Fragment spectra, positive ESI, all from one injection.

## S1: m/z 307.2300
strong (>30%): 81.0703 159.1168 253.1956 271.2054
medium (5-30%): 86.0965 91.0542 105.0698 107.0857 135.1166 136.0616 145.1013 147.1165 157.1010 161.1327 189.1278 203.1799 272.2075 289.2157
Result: By mass alone: 107.0857 C8H11+, 105.0698 C8H9+, 91.0542 C7H7+, 86.0965 C5H12N+, 81.0703 C6H9+. Commonly read as 86.0965 (leucine or isoleucine immonium), though other structures fit. No confident formula. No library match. Retention time: 2.4 min.

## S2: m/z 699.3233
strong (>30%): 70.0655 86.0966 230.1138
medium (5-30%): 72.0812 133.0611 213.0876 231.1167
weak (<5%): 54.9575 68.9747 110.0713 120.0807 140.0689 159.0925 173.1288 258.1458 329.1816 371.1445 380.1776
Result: By mass alone: 86.0966 C5H12N+, 72.0812 C4H10N+, 70.0655 C4H8N+. Commonly read as 86.0966 (leucine or isoleucine immonium), 70.0655 (proline immonium), though other structures fit. No confident formula. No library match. Retention time: 2.5 min.

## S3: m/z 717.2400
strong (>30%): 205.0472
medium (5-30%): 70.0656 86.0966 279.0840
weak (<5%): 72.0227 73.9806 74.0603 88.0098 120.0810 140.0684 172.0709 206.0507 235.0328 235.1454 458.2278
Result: By mass alone: 86.0966 C5H12N+, 70.0656 C4H8N+. No confident formula. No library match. Retention time: 2.6 min.

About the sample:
Organism: Mus musculus
Acquired on: Q Exactive
Preparation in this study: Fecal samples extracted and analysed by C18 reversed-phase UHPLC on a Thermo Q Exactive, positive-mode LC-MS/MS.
Sample metadata: latitude and longitude as deposited: 42.06 N, 87.67 W; method: C18 RP UHPLC, Q Exactive, positive mode; medium: high-fat diet; time: day 4 of sleep disruption; material: feces; treatment: control (no sleep disruption); strain: C57BL/6N
Data set: ONR MouseStudy
Accession: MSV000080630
